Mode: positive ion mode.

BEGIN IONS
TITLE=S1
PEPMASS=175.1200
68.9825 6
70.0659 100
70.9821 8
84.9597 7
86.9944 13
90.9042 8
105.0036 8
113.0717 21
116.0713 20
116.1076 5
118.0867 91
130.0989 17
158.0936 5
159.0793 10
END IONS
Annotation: Main product ions: 158.0936 C6H12N3O2+, 130.0989 C5H12N3O+, 118.0867 C5H12NO2+, 116.0713 C5H10NO2+, 113.0717 C5H9N2O+, 70.0659 C4H8N+. [M+H]+ of C6H14N4O2; a weak lead is Arginine, NC(N)=NCCCC(N)C(=O)O or something close to it. Likely class: Carboxylic acids and derivatives. tR 0.2 min.
Candidates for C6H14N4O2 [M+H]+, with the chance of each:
  Arginine, NC(N)=NCCCC(N)C(=O)O: 34%
  other: 66%

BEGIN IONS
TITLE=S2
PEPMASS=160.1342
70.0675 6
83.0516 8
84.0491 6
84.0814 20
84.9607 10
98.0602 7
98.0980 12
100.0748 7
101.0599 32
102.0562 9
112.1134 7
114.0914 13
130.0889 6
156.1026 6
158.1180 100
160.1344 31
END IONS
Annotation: Main product ions: 114.0914 C6H12NO+, 102.0562 C4H8NO2+, 101.0599 C5H9O2+, 100.0748 C5H10NO+, 98.0980 C6H12N+, 84.0814 C5H10N+. The ion is C8H18NO2+. tR 0.3 min.

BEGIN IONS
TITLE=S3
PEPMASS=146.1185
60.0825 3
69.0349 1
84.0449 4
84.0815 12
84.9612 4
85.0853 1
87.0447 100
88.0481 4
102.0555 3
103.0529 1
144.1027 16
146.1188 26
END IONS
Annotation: Fragments: 87.0447 C4H7O2+, 84.0815 C5H10N+, 84.0449 C4H6NO+. [M]+ of C7H16NO2; best candidate, uncertain: Acetylcholine, CC(=O)OCC[N+](C)(C)C. tR 0.3 min.
Candidates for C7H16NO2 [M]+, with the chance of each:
  Acetylcholine, CC(=O)OCC[N+](C)(C)C: 57%
  Deoxycarnitine, C[N+](C)(C)CCCC(=O)O: 9%
  other: 34%

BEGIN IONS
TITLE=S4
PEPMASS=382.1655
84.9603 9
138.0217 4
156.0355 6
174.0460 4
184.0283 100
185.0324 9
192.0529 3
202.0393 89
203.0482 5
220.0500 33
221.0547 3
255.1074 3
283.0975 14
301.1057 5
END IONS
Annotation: Tentative formulas, best first: C15H29NO8P+ (score 0.16, explains 90%). tR 1.3 min.

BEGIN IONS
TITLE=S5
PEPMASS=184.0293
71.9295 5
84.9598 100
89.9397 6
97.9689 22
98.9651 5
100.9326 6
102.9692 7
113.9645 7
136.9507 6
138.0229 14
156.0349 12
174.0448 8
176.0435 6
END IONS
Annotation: Reads as inorganic or metal-containing ion. tR 1.4 min.

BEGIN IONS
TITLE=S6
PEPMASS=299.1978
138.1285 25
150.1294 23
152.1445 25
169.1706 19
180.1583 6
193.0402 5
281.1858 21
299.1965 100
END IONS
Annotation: Ion C15H27N2O4+, likely [M+H]+ of C15H26N2O4; structure open. A better scan would help confirm this. tR 1.5 min.
Candidates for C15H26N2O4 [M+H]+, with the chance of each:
  O=C(O)CCC(O)C(=O)NCC1CCCN2CCCCC12 (in silico): 14%
  other: 86%

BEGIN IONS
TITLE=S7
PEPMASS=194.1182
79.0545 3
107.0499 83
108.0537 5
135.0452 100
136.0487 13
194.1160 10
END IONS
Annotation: Assigned ions: 135.0452 C8H7O2+, 107.0499 C7H7O+. Ion formula probably C11H16NO2+. tR 2.6 min.

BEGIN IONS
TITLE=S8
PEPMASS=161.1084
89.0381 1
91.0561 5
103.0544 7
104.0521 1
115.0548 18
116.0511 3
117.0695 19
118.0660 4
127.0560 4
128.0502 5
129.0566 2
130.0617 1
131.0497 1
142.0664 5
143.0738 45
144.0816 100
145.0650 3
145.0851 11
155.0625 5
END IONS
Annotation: Fragments: 144.0816 C10H10N+, 117.0695 C9H9+, 115.0548 C9H7+, 103.0544 C8H7+. [M+H]+ of C10H12N2, probably Tryptamine, NCCc1c[nH]c2ccccc12. tR 2.9 min.
Candidates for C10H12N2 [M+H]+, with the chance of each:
  Tryptamine, NCCc1c[nH]c2ccccc12: 83%
  other: 17%

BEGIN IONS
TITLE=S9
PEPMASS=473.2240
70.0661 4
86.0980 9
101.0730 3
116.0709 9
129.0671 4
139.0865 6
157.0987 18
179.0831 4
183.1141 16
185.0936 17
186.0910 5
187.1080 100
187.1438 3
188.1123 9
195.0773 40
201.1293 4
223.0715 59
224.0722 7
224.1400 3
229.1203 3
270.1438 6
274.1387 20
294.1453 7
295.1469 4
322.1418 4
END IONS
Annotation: Low-mass fragments fit 116.0709 C5H10NO2+, 86.0980 C5H12N+. tR 3.0 min.

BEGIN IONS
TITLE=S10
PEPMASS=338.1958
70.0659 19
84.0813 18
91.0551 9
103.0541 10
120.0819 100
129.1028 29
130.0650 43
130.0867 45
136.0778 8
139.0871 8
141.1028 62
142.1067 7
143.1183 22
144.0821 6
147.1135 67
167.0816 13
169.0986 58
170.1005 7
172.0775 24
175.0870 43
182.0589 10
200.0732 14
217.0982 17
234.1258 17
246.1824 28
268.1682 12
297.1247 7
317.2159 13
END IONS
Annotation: [M+Na]+ of C16H29NO5; best candidate, uncertain: COC(=O)CCC(=O)OCCN1C(C)(C)CC(O)CC1(C)C. Another ion of the same compound would help confirm this. tR 3.3 min.

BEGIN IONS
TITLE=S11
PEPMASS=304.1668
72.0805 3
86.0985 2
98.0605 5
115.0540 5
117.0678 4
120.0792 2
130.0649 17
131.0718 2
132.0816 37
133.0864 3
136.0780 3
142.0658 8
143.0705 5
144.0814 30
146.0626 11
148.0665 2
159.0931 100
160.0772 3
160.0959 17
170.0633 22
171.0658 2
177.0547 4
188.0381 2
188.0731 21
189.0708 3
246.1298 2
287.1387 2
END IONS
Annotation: Fragments: 159.0931 C10H11N2+, 132.0816 C9H10N+. [M+H]+ of C16H21N3O3; probably tryptophylvaline, CC(C)C(NC(=O)C(N)Cc1c[nH]c2ccccc12)C(=O)O or a near isomer. Likely class: Carboxylic acids and derivatives. tR 3.3 min.
Candidates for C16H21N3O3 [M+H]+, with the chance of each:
  tryptophylvaline, CC(C)C(NC(=O)C(N)Cc1c[nH]c2ccccc12)C(=O)O: 71%
  other: 29%

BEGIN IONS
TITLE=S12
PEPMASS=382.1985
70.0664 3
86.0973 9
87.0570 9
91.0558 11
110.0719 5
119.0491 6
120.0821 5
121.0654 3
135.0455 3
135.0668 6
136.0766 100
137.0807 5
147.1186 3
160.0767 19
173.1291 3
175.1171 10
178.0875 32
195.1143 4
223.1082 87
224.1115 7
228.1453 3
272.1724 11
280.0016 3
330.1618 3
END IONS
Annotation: Main product ions: 223.1082 C11H15N2O3+, 178.0875 C10H12NO2+, 160.0767 C10H10NO+, 136.0766 C8H10NO+, 91.0558 C7H7+, 86.0973 C5H12N+. [M+H]+ of C18H27N3O6; a weak lead is Ser-Tyr-Ile, CCC(C)C(NC(=O)C(Cc1ccc(O)cc1)NC(=O)C(N)CO)C(=O)O or something close to it. tR 3.4 min.
Candidates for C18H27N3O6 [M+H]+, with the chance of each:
  Ser-Tyr-Ile, CCC(C)C(NC(=O)C(Cc1ccc(O)cc1)NC(=O)C(N)CO)C(=O)O: 17%
  Ser-Tyr-Leu, CC(C)CC(NC(=O)C(Cc1ccc(O)cc1)NC(=O)C(N)CO)C(=O)O: 13%
  other: 70%

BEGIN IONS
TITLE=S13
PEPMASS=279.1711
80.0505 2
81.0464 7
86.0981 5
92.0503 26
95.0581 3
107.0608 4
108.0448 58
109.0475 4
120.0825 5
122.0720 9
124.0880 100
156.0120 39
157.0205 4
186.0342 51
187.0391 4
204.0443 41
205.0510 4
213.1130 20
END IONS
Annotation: Peaks explained: 108.0448 C6H6NO+, 92.0503 C6H6N+, 81.0464 C4H5N2+. [M+H]+ of C15H22N2O3; a weak lead is H-Leu-Phe-OH, CC(C)CC(N)C(=O)NC(Cc1ccccc1)C(=O)O or something close to it. Likely class: Carboxylic acids and derivatives. tR 3.5 min.
Candidates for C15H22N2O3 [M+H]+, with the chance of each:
  H-Leu-Phe-OH, CC(C)CC(N)C(=O)NC(Cc1ccccc1)C(=O)O: 43%
  H-Ile-Phe, CCC(C)C(N)C(=O)NC(Cc1ccccc1)C(=O)O: 8%
  other: 49%

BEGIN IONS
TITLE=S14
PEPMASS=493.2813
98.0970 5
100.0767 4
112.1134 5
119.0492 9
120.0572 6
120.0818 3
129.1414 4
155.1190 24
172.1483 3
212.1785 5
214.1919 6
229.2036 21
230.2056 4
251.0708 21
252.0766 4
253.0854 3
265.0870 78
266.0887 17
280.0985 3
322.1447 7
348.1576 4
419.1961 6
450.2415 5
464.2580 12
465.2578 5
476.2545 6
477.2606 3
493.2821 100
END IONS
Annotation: [M+H]+ of C28H36N4O4; a weak lead is O=C1C2c3cc(ccc3OC2c2ccc(O)cc2)C2CC(O)=NCCCN1CCCCNCCCN2 or something close to it. tR 3.5 min.
Candidates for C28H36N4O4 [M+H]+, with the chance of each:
  O=C1C2c3cc(ccc3OC2c2ccc(O)cc2)C2CC(O)=NCCCN1CCCCNCCCN2: 35%
  O=C1CC2NCCCNCCCCN(CCCN1)C(=O)C=Cc1ccc(O)c(c1)Oc1ccc2cc1: 12%
  O=C1CC2NCCCNCCCCN(CCCN1)C(=O)C1c3c(cccc32)OC1c1ccc(O)cc1: 11%
  O=C1CC2NCCCCNCCCN(CCCN1)C(=O)C1c3cc2ccc3OC1c1ccc(O)cc1: 6%
  other: 36%

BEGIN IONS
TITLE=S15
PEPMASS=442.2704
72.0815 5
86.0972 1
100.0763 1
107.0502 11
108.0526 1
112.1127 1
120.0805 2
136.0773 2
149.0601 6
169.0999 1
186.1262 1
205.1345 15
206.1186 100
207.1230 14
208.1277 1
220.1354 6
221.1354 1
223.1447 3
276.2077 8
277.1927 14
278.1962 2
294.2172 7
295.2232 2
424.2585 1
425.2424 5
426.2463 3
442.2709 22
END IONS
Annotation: Main product ions: 277.1927 C16H25N2O2+, 206.1186 C12H16NO2+, 205.1345 C12H17N2O+. Ion C25H36N3O4+, likely [M+H]+ of C25H35N3O4; structure open. Likely class: Phenols. tR 3.5 min.
Candidates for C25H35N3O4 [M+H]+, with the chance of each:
  NCCCCN(CCCNC(=O)CCc1ccc(O)cc1)C(=O)CCc1ccc(O)cc1 (in silico): 11%
  O=C(CCc1ccc(O)cc1)NCCCCNCCCNC(=O)CCc1ccc(O)cc1 (in silico): 5%
  other: 84%

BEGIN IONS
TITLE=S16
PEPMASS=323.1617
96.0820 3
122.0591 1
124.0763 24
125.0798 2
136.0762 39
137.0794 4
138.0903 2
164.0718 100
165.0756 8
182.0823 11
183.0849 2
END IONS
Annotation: Fragment formulas: 164.0718 C9H10NO2+, 136.0762 C8H10NO+. Ion formula probably C16H23N2O5+. tR 3.7 min.

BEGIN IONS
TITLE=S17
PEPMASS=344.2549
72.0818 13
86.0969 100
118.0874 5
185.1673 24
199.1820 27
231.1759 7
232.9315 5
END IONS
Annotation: Fragment formulas: 199.1820 C11H23N2O+, 86.0969 C5H12N+. [M+H]+ of C17H33N3O4; a weak lead is Leu-Leu-Val, CC(C)CC(N)C(=O)NC(CC(C)C)C(=O)NC(C(=O)O)C(C)C or something close to it. tR 3.7 min.

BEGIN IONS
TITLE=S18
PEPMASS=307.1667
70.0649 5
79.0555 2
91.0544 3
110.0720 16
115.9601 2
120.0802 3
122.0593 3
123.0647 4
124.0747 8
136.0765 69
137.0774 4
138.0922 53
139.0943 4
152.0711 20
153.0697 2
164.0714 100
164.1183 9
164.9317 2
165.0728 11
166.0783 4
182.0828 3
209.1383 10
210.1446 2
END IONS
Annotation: The ion is C16H23N2O4+. A better scan would help confirm this. tR 3.8 min.

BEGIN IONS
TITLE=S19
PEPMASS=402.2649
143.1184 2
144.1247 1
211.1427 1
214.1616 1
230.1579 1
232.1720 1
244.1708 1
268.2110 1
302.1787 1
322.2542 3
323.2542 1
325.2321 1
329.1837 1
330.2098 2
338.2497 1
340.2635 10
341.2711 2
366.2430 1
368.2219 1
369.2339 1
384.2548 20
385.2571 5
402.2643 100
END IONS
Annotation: Main product ions: 384.2548 C24H34NO3+, 322.2542 C23H32N+. Ion C24H36NO4+, likely [M+H]+ of C24H35NO4; structure open. tR 3.9 min.

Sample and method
Species: Acinonyx jubatus
Mass spectrometer: maXis
Study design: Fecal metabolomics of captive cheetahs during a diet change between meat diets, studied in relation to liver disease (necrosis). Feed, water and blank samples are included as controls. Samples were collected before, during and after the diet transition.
Time: DAY 11
Method: C18 positive ESI maXis
Material: feces
Health: healthy
Treatment: diet change to new meat diet
Title: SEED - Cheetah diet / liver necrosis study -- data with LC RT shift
